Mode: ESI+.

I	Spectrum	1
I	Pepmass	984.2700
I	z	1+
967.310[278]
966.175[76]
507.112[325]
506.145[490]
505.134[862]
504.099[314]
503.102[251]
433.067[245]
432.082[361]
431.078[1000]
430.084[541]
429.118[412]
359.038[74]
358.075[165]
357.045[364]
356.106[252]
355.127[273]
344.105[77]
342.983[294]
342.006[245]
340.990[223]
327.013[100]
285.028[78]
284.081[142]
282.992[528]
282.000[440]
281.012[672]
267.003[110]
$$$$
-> Likely siloxane background ion. This scan alone may not settle the call. Eluted at 66.9 min.

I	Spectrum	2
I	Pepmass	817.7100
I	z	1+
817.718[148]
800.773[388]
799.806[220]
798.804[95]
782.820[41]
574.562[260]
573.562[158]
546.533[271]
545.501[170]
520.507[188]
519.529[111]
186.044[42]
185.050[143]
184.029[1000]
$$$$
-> Tentative composition C47H98N2O6P+. This scan alone may not settle the call. Eluted at 67.3 min.

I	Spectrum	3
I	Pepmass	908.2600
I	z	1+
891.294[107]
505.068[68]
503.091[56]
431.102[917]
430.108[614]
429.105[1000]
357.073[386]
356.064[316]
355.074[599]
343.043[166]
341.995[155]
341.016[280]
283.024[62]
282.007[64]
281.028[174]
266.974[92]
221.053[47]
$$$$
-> Likely siloxane background ion. This scan alone may not settle the call. Eluted at 65.7 min.

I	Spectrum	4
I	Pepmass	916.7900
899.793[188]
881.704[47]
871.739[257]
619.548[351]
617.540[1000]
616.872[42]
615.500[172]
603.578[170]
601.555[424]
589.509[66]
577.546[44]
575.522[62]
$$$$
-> The ion is C57H106NO7+. Likely class: Glycerolipids. This scan alone may not settle the call. Eluted at 66.7 min.

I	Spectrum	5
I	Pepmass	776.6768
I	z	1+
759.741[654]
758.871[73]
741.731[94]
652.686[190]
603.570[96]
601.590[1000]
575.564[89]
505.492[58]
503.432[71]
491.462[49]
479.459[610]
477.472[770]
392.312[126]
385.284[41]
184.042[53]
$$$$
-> Tentative composition C48H90NO6+. Eluted at 66.8 min.

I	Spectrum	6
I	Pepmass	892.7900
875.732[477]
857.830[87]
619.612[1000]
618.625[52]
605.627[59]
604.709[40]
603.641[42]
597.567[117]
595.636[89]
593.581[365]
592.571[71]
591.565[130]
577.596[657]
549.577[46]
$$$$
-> Tentative composition C55H104NO7+. The selected precursor is its M+2 isotope peak. Eluted at 67.3 min.

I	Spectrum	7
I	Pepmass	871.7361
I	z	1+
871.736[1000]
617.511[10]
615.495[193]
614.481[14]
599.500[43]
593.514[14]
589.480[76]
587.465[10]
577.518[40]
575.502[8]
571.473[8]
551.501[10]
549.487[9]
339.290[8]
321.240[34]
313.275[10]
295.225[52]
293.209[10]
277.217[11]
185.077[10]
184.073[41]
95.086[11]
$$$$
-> Tentative composition C53H100NaO7+. Eluted at 66.3 min.

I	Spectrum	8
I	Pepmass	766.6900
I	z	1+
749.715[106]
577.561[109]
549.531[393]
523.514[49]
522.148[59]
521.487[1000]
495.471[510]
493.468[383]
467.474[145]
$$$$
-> Tentative composition C47H92NO6+. This scan alone may not settle the call. Much of the strong signal is not assigned to this ion. Eluted at 68.0 min.

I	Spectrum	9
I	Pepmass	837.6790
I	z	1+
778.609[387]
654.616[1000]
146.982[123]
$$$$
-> Precursor loses C3H9N to 778.609. Probably SM 42:1;O2, C47H95N2O6P, as [M+Na]+. Eluted at 66.5 min.

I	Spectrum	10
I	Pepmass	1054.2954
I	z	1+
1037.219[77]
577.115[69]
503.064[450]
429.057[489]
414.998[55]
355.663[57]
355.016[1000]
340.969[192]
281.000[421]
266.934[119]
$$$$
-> Likely siloxane background ion. This scan alone may not settle the call. Eluted at 67.7 min.

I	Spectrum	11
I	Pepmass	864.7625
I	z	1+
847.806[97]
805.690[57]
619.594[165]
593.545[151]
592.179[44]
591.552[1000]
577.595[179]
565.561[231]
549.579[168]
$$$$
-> Tentative composition C53H102NO7+. This scan alone may not settle the call. Eluted at 66.6 min.

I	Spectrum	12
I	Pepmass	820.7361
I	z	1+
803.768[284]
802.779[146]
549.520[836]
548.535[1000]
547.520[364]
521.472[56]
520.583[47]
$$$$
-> The ion is C51H98NO6+. This scan alone may not settle the call. Eluted at 68.1 min.

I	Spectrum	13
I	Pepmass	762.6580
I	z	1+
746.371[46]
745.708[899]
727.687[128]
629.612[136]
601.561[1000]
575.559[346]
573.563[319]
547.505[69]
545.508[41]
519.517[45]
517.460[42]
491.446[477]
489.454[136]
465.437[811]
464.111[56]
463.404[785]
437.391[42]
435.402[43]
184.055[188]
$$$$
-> The ion is C47H88NO6+. This scan alone may not settle the call. Eluted at 66.0 min.

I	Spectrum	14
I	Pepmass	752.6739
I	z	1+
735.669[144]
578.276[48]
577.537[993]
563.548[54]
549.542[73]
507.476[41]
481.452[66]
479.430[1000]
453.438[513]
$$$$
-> The ion is C46H90NO6+. This scan alone may not settle the call. Eluted at 67.6 min.

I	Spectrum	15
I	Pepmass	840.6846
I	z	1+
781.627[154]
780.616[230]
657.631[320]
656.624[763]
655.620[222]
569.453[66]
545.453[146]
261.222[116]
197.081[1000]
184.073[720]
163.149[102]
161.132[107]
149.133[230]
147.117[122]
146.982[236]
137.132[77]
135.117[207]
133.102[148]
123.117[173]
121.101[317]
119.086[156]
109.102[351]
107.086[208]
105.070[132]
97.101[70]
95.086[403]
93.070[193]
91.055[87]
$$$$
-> By mass alone: 149.133 C11H17+, 135.117 C10H15+, 123.117 C9H15+, 121.101 C9H13+, 109.102 C8H13+, 107.086 C8H11+, 95.086 C7H11+, 93.070 C7H9+. No confident formula. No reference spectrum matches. Eluted at 66.9 min.

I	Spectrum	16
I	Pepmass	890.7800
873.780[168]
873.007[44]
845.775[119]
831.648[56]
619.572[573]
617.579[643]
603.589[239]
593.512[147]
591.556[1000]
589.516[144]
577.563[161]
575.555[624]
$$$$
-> The ion is C55H104NO7+. This scan alone may not settle the call. Eluted at 66.5 min.

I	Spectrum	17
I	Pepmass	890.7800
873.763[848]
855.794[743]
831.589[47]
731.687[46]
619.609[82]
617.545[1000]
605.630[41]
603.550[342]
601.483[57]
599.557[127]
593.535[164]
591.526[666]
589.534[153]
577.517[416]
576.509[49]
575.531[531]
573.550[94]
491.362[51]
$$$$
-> The ion is C55H104NO7+. This scan alone may not settle the call. Eluted at 67.5 min.

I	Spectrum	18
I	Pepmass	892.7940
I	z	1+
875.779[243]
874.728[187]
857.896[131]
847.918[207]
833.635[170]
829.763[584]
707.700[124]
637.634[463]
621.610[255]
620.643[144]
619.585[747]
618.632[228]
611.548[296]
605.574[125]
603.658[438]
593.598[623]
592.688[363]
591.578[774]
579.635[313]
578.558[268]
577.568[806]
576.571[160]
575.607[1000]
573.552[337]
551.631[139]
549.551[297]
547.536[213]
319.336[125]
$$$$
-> Tentative composition C55H106NO7+. Another ion of the same compound would help confirm this. Eluted at 66.1 min.

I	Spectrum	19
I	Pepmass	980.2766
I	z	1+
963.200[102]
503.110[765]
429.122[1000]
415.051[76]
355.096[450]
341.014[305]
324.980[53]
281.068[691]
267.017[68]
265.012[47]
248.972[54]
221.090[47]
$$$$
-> Likely siloxane background ion. This scan alone may not settle the call. Eluted at 66.8 min.

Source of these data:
Source: Mus musculus
MS platform: LTQ Orbitrap Velos
Sample: treatment: mock infection (PBS); time: 4 days; method: lipidomics LC-MS/MS positive mode, LTQ Orbitrap Velos; material: lung
Dataset: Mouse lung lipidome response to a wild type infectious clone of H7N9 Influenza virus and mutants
